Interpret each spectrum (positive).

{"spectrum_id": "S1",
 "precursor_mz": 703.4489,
 "ms2": [[90.9447,6],[194.9803,7],[226.9344,15],[439.1984,20],[495.2625,90,"C28H41NaO4P+"],[496.2640,7],[551.3253,100,"C32H49NaO4P+"],[552.3282,9],[607.3909,72,"C38H56O4P+"],[608.4014,6],[663.4549,53,"C42H64O4P+"],[664.4518,8],[701.4105,22],[703.4539,7,"C42H65NaO5P+ precursor"]]}
Call: Best ion formula, uncertain: C42H65NaO5P+. Confidence 0.87. Eluted at 8.5 min.

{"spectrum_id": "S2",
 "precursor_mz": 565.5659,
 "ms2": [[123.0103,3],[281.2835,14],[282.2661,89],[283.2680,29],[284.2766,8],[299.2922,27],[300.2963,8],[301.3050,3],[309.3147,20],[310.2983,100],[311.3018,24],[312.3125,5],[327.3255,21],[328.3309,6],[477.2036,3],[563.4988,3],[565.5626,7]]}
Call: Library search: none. Ranked ion formulas (unconfirmed): C36H73N2O2+, score 0.23. Eluted at 7.1 min.

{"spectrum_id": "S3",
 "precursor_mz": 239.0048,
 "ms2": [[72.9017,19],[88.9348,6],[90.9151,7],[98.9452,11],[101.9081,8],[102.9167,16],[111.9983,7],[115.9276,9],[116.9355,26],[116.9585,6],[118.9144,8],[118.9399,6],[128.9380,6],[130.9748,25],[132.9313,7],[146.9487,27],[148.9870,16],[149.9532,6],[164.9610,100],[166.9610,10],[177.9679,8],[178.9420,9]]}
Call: Reads as inorganic or metal-containing ion. Confidence 0.80. Eluted at 9.8 min.

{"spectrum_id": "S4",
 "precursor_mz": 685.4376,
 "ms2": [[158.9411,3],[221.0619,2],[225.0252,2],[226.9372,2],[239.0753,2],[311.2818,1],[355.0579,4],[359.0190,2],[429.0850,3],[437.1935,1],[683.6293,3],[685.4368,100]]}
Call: Best ion formula, uncertain: C42H63NaO4P+. This ion alone may not settle the call. Eluted at 8.8 min.

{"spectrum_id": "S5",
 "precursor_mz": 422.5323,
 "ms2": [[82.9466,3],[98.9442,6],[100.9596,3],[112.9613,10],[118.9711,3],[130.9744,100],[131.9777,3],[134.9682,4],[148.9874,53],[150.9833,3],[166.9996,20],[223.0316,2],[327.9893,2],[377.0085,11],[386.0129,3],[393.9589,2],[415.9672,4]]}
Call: Reads as inorganic or metal-containing ion. Confidence 0.80. Eluted at 9.6 min.

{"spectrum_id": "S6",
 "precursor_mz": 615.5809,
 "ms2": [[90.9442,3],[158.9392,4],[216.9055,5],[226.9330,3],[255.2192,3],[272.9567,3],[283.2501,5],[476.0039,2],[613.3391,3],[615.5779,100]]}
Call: Reads as inorganic or metal-containing ion. This scan alone may not settle the call. Confidence 0.78. Eluted at 9.0 min.

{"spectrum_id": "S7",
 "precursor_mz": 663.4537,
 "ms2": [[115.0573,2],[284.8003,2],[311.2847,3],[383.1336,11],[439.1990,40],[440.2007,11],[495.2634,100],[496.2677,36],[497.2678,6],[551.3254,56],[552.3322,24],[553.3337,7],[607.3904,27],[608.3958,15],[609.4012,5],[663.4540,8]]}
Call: The ion is C42H64O4P+. This scan alone may not settle the call. Eluted at 7.3 min.

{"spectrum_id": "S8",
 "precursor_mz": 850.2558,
 "ms2": [[167.0328,6],[223.0471,16,"C10H9NO5+•"],[225.0271,6],[281.0388,8],[284.9964,21,"C6H7NO12+•"],[299.0499,29],[300.0504,8],[301.0472,6],[341.0096,9],[355.0601,100],[356.0625,37],[357.0600,19,"C18H13O8+"],[359.0184,41],[360.0200,10],[371.0912,31,"C23H15O5+"],[372.0910,12],[373.0827,8],[415.0276,5],[429.0854,22,"C24H15NO7+•"],[430.0864,9],[431.0815,6,"C17H19O13+"],[445.1137,16,"C22H21O10+"]]}
Call: Best ion formula, uncertain: C42H44NO18+. This ion alone may not settle the call. Confidence 0.78. Eluted at 7.6 min.

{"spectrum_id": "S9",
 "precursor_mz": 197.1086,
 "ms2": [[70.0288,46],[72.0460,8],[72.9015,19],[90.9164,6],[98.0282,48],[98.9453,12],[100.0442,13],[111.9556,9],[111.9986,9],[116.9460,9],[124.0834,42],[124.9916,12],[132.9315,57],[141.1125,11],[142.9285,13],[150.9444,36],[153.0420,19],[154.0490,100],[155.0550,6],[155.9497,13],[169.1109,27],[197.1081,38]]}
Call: Reads as inorganic or metal-containing ion. This scan alone may not settle the call. Confidence 0.65. Eluted at 9.8 min.

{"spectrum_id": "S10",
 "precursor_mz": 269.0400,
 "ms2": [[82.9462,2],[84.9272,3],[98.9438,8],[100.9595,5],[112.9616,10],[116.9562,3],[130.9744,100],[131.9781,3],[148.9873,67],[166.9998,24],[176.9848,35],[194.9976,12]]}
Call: Reads as inorganic or metal-containing ion. Confidence 0.80. Eluted at 9.6 min.

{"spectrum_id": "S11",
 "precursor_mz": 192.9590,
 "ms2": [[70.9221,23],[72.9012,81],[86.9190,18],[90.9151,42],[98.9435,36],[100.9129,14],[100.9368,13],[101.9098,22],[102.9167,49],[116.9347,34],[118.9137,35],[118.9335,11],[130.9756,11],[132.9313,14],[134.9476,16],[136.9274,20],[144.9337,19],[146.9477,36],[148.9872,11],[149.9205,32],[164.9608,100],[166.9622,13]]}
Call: Reads as inorganic or metal-containing ion. Confidence 0.80. Eluted at 9.5 min.

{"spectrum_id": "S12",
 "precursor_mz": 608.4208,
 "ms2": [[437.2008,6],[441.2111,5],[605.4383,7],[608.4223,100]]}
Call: Best ion formula, uncertain: C31H64NO6P2+. This scan alone may not settle the call. Eluted at 7.9 min.

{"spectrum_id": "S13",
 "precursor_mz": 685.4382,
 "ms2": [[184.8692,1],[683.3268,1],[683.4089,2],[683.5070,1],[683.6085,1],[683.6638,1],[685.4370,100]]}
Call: The ion is C42H63NaO4P+. This ion alone may not settle the call. Eluted at 8.2 min.

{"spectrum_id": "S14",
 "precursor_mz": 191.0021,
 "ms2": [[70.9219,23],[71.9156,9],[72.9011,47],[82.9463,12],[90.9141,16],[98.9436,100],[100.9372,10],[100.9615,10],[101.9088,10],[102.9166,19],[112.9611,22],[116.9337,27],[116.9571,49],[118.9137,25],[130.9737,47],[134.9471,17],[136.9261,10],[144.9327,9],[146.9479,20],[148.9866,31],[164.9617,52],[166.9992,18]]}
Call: Reads as inorganic or metal-containing ion. Confidence 0.80. Eluted at 9.6 min.

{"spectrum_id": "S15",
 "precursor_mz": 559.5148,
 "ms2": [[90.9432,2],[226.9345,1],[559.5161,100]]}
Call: Reads as inorganic or metal-containing ion. This scan alone may not settle the call. Confidence 0.78. Eluted at 8.6 min.

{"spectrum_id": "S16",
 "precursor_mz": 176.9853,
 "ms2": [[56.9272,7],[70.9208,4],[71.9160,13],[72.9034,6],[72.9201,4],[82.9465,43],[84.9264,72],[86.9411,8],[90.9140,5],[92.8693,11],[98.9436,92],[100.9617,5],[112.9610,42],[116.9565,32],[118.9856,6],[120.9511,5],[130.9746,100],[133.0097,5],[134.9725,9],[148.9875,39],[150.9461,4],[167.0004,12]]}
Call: Reads as inorganic or metal-containing ion. Confidence 0.80. Eluted at 9.5 min.

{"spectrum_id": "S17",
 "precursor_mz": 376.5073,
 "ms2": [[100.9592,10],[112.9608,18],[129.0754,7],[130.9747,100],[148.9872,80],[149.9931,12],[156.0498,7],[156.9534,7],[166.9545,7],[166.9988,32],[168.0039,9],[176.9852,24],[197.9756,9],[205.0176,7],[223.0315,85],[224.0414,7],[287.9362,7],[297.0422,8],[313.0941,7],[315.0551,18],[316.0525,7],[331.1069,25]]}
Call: Reads as inorganic or metal-containing ion. This scan alone may not settle the call. Confidence 0.78. Eluted at 9.6 min.

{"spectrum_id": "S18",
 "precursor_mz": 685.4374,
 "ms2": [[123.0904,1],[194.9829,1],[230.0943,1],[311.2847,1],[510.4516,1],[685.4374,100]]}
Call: Best ion formula, uncertain: C37H67O7P2+. This scan alone may not settle the call. Eluted at 7.3 min.

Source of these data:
Source: Staphylococcus sp.
Instrument: impact HD
Preparation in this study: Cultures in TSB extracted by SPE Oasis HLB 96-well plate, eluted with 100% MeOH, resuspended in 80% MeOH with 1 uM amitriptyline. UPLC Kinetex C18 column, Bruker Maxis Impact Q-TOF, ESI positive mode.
Material: culture extract of skin isolate
Extract: SPE HLB, 100% MeOH elution
Setting: human skin isolate
Medium: TSB
Project: Human Skin Microbiome Isolates
MassIVE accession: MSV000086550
